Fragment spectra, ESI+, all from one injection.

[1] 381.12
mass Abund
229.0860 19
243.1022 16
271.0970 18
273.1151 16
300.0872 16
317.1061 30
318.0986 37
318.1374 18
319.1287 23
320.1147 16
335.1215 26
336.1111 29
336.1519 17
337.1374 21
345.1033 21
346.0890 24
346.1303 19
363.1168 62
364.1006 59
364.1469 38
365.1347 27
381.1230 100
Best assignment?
No confident formula. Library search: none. RT = 0.7 min

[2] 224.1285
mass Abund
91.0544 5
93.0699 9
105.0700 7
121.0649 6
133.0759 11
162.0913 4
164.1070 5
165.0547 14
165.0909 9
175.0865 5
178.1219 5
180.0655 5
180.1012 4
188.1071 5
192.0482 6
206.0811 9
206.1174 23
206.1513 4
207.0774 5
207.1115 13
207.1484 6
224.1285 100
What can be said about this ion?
By mass alone: 105.0700 C8H9+, 93.0699 C7H9+, 91.0544 C7H7+. Often a marker: 91.0544 (benzyl or tropylium); isomers are possible. No confident formula. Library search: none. RT = 0.6 min

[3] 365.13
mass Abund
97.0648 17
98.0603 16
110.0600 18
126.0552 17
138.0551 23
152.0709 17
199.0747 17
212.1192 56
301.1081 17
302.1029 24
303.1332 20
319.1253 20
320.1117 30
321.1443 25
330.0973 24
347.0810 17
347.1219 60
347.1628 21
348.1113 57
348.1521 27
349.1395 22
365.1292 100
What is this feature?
By mass alone: 98.0603 C5H8NO+. No confident formula. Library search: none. RT = 0.7 min

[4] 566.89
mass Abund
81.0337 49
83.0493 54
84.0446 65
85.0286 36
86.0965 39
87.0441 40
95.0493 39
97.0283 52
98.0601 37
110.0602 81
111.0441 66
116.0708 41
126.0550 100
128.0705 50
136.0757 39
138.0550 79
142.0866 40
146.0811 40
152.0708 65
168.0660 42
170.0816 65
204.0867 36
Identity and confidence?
Likely inorganic or metal-containing ion. A better scan would help confirm this. RT = 0.6 min

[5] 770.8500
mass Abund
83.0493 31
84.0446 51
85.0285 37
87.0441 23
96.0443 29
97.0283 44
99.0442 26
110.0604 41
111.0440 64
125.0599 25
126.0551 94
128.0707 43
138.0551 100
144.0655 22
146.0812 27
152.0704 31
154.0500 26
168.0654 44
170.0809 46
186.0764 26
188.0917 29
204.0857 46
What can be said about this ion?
By mass alone: 146.0812 C6H12NO3+, 144.0655 C6H10NO3+, 110.0604 C6H8NO+, 87.0441 C4H7O2+, 85.0285 C4H5O2+, 84.0446 C4H6NO+. Often a marker: 84.0446 (glutamate or glutamine fragment); isomers are possible. No confident formula. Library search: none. RT = 0.6 min

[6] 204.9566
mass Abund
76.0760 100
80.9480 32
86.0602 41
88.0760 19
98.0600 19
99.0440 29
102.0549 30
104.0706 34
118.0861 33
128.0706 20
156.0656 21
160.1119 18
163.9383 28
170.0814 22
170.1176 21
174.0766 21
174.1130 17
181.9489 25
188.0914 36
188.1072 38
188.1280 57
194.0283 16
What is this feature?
No confident formula. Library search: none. RT = 0.6 min

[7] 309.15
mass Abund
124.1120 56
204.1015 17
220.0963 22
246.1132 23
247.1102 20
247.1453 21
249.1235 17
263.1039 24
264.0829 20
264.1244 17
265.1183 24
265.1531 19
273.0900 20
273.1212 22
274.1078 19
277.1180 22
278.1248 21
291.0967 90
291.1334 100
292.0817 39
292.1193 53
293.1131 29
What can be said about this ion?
No confident formula. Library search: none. RT = 0.7 min

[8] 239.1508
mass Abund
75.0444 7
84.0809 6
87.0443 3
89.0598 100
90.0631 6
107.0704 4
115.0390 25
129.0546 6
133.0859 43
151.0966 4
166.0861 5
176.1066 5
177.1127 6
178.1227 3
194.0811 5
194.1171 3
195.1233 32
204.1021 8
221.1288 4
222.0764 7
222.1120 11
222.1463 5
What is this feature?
By mass alone: 89.0598 C4H9O2+, 84.0809 C5H10N+, 75.0444 C3H7O2+. Often a marker: 89.0598 (polyethylene glycol unit); isomers are possible. No confident formula. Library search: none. RT = 0.7 min

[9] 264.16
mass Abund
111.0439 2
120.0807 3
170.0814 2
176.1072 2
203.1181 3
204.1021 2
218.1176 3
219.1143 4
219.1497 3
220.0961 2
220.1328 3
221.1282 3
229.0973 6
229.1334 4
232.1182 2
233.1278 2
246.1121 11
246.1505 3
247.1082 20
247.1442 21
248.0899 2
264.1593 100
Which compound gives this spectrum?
By mass alone: 120.0807 C8H10N+. Often a marker: 120.0807 (phenylalanine immonium); isomers are possible. No confident formula. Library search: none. RT = 0.7 min

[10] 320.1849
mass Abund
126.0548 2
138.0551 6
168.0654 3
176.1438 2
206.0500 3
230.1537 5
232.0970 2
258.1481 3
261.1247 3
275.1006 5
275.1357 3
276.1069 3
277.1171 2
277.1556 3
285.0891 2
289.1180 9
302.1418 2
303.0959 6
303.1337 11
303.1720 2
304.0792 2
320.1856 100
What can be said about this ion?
No confident formula. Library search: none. RT = 0.7 min

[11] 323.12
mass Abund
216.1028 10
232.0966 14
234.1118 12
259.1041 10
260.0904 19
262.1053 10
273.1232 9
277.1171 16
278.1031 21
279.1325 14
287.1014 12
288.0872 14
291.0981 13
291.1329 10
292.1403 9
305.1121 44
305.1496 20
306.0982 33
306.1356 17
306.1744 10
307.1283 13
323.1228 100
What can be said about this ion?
No confident formula. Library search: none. RT = 0.7 min

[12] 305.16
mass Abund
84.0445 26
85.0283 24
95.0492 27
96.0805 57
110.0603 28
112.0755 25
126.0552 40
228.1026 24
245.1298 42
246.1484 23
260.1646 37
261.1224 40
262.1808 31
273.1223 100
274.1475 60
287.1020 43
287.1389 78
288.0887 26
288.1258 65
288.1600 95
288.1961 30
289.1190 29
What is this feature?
By mass alone: 126.0552 C6H8NO2+, 96.0805 C6H10N+, 85.0283 C4H5O2+, 84.0445 C4H6NO+. Often a marker: 84.0445 (glutamate or glutamine fragment); isomers are possible. No confident formula. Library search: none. RT = 0.7 min

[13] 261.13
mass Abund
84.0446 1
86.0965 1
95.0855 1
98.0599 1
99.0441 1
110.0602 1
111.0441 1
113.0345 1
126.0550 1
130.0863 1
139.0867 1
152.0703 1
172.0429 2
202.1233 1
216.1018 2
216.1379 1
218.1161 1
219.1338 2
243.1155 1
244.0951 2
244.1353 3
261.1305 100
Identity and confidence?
Likely calcium adduct ion: CaC10H25N2OS+. RT = 0.7 min

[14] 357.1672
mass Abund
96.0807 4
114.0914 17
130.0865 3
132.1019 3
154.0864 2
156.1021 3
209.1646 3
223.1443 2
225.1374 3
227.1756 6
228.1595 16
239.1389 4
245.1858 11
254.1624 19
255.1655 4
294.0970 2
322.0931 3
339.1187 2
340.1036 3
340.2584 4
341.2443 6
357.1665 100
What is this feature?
By mass alone: 96.0807 C6H10N+. No confident formula. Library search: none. RT = 0.7 min

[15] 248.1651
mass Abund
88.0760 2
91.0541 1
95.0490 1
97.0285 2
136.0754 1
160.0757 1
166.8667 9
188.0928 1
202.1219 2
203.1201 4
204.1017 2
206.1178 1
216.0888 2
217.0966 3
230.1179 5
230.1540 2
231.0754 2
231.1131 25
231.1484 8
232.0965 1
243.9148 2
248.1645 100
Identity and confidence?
Likely calcium adduct ion: CaC9H26N3O2+. RT = 0.7 min

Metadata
Source given for the study: environmental samples
Acquired on: Q Exactive
Preparation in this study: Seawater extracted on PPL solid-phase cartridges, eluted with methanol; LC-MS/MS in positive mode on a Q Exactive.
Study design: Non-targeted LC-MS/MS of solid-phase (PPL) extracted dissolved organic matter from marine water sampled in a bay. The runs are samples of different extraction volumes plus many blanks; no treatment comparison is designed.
Sample metadata: extract: PPL solid-phase extraction; method: positive mode; material: seawater dissolved organic matter
Data set: Marine DOM Hawaii K-Bay Survey
Tags: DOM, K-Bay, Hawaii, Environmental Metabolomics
